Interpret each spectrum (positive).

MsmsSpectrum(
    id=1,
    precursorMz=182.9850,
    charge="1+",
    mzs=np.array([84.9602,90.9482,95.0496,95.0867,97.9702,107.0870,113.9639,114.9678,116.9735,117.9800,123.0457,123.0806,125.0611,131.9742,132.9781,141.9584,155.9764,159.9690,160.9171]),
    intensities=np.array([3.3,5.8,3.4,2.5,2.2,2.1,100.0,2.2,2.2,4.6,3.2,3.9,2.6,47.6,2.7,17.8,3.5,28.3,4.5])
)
Reads as inorganic or metal-containing ion. Confidence 0.80. Retention time: 2.5 min.

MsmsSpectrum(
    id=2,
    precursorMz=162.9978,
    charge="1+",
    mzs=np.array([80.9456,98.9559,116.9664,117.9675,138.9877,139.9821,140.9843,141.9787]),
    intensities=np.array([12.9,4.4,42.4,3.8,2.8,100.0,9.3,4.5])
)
Reads as inorganic or metal-containing ion. Confidence 0.80. Retention time: 2.5 min.

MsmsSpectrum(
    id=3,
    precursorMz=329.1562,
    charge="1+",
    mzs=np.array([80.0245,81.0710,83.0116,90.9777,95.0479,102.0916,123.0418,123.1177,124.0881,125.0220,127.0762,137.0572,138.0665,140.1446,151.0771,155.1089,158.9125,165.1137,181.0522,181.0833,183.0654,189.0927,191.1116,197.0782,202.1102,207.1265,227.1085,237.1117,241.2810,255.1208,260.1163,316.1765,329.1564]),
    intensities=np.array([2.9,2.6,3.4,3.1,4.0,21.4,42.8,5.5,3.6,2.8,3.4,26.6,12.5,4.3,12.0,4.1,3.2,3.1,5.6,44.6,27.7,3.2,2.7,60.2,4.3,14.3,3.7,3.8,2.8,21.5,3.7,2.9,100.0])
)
Best ion formula, uncertain: C14H26NaO7+. A better scan would help confirm this. Confidence 0.71. Retention time: 2.5 min.
Assigned peaks: m/z 329.1564 C14H26NaO7+ (precursor); m/z 255.1208 C11H20NaO5+ (loss of C3H6O2); m/z 197.0782 C8H14NaO4+; m/z 181.0833 C8H14NaO3+; m/z 137.0572 C6H10NaO2+; m/z 127.0762 C7H11O2+; m/z 125.0220 C4H6NaO3+; m/z 123.1177 C9H15+; m/z 123.0418 C5H8NaO2+; m/z 95.0479 C4H8NaO+; m/z 81.0710 C6H9+

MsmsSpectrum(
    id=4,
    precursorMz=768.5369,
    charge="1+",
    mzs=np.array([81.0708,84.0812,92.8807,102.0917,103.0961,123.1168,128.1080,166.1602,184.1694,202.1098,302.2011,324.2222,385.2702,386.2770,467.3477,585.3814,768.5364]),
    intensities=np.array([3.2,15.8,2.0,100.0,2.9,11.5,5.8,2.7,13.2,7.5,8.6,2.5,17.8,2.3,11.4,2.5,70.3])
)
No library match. No confident formula. Fragments with one fitting formula: 123.1168 C9H15+, 102.0917 C5H12NO+, 84.0812 C5H10N+. Commonly read as 84.0812 (lysine or pipecolate immonium), though other structures fit. Retention time: 2.5 min.

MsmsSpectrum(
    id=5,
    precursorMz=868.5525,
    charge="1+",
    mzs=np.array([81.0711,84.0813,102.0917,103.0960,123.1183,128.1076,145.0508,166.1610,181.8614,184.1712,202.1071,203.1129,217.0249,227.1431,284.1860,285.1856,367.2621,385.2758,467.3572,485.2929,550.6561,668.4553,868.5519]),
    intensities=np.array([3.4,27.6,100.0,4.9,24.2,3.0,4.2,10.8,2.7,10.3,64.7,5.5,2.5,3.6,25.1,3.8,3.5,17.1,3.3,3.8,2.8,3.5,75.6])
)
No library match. No confident formula. Fragments with one fitting formula: 102.0917 C5H12NO+, 84.0813 C5H10N+. Commonly read as 84.0813 (lysine or pipecolate immonium), though other structures fit. Retention time: 2.5 min.

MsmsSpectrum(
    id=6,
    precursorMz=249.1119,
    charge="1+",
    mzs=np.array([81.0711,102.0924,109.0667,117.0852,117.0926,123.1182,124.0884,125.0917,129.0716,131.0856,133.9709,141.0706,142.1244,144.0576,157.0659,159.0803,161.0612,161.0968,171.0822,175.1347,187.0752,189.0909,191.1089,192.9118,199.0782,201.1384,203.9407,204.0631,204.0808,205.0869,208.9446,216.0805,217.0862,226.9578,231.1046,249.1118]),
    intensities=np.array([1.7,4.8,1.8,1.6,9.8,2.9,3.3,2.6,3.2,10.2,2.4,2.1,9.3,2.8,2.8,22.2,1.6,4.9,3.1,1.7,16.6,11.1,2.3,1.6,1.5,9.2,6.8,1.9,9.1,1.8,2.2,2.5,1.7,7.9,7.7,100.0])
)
Ion formula C14H17O4+; adduct and structure open. Retention time: 2.5 min.

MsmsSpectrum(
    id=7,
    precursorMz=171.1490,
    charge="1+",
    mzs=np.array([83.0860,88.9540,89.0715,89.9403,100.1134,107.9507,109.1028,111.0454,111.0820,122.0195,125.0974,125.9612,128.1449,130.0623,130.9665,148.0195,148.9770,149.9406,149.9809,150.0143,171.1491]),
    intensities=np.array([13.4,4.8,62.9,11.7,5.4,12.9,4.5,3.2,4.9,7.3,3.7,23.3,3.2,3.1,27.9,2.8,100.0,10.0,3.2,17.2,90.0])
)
Ion formula C9H19N2O+; adduct and structure open. A better scan would help confirm this. Some main peaks are unassigned, so the spectrum may be mixed. Retention time: 2.5 min.

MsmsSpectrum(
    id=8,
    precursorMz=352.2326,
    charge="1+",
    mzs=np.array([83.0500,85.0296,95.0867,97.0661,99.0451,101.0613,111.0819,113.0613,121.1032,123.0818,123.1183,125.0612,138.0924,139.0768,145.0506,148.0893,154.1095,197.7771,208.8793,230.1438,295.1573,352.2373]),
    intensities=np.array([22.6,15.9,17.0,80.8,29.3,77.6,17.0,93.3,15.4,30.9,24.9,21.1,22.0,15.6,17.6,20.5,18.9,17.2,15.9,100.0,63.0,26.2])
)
Best ion formula, uncertain: C16H34NO7+. A better scan would help confirm this. Some main peaks are unassigned, so the spectrum may be mixed. Retention time: 2.5 min.

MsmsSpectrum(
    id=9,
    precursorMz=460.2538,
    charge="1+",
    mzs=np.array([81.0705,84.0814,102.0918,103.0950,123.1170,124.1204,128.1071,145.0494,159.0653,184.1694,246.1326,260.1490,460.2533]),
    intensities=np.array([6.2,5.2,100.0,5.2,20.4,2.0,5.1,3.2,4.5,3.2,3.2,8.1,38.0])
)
C22H38NO9+; most likely C22H37NO9 as [M+H]+. No structure assigned. A better scan would help confirm this. Confidence 0.73. Retention time: 2.6 min.
Assigned peaks: m/z 460.2533 C22H38NO9+ (precursor); m/z 260.1490 C12H22NO5+; m/z 159.0653 C7H11O4+; m/z 128.1071 C7H14NO+; m/z 123.1170 C9H15+; m/z 102.0918 C5H12NO+; m/z 84.0814 C5H10N+; m/z 81.0705 C6H9+
Ranked candidates for C22H37NO9 [M+H]+: COC(=O)CCC(=O)OCCOC(=O)CCC(=O)OCCN1C(C)(C)CC(O)CC1(C)C (in silico) 0.13; something else 0.87

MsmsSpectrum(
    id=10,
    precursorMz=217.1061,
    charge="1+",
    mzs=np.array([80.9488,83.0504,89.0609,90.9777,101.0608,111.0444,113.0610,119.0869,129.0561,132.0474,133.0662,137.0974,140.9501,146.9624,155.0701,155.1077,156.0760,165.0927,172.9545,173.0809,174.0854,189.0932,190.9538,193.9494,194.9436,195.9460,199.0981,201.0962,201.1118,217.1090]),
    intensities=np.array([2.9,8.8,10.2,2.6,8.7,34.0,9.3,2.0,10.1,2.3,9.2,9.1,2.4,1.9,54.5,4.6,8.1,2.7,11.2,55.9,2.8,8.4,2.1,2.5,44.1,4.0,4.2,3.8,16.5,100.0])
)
[M+H]+ of C10H16O5; best candidate, uncertain: Lactone G (AA-DEG), O=C1CCCCC(=O)OCCOCCO1. A better scan would help confirm this. Confidence 0.57. Retention time: 2.6 min.
Assigned peaks: m/z 217.1090 C10H17O5+ (precursor); m/z 173.0809 C8H13O4+ (loss of C2H4O); m/z 155.1077 C9H15O2+ (loss of CH2O3); m/z 155.0701 C8H11O3+ (loss of C2H6O2); m/z 137.0974 C9H13O+ (loss of CH4O4); m/z 111.0444 C6H7O2+; m/z 101.0608 C5H9O2+; m/z 89.0609 C4H9O2+
Ranked candidates for C10H16O5 [M+H]+: Lactone G (AA-DEG), O=C1CCCCC(=O)OCCOCCO1 0.57; something else 0.43

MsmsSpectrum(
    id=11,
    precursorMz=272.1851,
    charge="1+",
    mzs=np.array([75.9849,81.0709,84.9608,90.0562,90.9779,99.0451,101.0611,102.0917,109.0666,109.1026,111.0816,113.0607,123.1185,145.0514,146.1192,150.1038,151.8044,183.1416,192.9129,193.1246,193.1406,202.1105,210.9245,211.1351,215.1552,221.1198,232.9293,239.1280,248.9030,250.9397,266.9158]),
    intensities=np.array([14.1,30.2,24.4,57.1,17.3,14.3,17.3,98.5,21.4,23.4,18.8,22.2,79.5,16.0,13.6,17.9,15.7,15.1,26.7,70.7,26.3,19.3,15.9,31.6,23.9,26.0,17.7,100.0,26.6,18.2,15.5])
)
Best ion formula, uncertain: C14H26NO4+. Some main peaks are unassigned, so the spectrum may be mixed. Retention time: 2.6 min.

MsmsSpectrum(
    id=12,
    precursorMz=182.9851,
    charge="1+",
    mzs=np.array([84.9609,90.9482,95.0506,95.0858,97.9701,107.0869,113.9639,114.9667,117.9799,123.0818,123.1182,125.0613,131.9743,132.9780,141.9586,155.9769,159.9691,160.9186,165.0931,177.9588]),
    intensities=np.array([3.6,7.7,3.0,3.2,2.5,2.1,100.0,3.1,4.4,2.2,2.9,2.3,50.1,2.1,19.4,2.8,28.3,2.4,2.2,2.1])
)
Reads as inorganic or metal-containing ion. Confidence 0.80. Retention time: 2.6 min.

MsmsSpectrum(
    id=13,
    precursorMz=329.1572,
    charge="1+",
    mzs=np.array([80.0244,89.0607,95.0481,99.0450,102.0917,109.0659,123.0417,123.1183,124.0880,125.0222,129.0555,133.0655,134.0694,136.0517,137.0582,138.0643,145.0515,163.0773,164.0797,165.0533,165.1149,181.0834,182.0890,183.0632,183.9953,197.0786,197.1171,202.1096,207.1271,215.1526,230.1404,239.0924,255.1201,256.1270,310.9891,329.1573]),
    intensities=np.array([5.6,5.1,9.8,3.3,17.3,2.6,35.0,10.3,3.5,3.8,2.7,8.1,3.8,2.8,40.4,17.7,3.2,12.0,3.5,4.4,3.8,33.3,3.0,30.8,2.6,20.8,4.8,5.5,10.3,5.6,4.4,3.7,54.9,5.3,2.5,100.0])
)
C14H26NaO7+; most likely C14H26O7 as [M+Na]+. No structure assigned. Confidence 0.79. Retention time: 2.6 min.
Assigned peaks: m/z 329.1573 C14H26NaO7+ (precursor); m/z 255.1201 C11H20NaO5+ (loss of C3H6O2); m/z 197.1171 C11H17O3+; m/z 197.0786 C8H14NaO4+; m/z 183.0632 C7H12NaO4+; m/z 181.0834 C8H14NaO3+; m/z 165.0533 C7H10NaO3+; m/z 137.0582 C6H10NaO2+; m/z 133.0655 C9H9O+; m/z 129.0555 C6H9O3+; m/z 125.0222 C4H6NaO3+; m/z 123.0417 C5H8NaO2+; m/z 109.0659 C7H9O+; m/z 99.0450 C5H7O2+; m/z 89.0607 C4H9O2+

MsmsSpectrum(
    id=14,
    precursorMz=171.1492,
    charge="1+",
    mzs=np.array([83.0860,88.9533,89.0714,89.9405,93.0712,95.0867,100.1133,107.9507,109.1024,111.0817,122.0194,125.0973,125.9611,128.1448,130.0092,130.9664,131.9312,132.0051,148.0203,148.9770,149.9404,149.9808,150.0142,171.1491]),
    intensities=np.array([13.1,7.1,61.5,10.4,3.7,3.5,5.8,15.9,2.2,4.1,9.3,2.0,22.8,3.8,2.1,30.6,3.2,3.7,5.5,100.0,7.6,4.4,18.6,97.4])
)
Ion formula C9H19N2O+; adduct and structure open. A better scan would help confirm this. Some main peaks are unassigned, so the spectrum may be mixed. Retention time: 2.6 min.

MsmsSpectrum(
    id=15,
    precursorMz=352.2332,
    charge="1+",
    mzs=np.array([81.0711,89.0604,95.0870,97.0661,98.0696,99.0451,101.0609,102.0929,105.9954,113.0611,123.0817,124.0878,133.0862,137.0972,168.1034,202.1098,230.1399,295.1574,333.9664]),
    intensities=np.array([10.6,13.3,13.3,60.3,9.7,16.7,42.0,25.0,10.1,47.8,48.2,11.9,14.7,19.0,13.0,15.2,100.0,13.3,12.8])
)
Ion formula C16H34NO7+; adduct and structure open. A better scan would help confirm this. Retention time: 2.6 min.

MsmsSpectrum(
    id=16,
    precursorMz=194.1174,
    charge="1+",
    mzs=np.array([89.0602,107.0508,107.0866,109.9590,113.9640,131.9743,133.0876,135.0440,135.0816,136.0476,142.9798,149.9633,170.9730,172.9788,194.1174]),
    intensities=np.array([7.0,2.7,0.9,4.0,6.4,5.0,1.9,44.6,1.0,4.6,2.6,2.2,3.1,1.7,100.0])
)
Ion formula C11H16NO2+; adduct and structure open. A better scan would help confirm this. Confidence 0.98. Retention time: 2.6 min.
Assigned peaks: m/z 194.1174 C11H16NO2+ (precursor); m/z 135.0440 C8H7O2+ (loss of C3H9N)

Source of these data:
Listed for the study as a whole: Homo sapiens, environmental samples
Mass spectrometer: Orbitrap (Q-Exactive)
Study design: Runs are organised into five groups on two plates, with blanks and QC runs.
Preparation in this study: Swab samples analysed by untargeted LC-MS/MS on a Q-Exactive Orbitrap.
This injection: material: swab
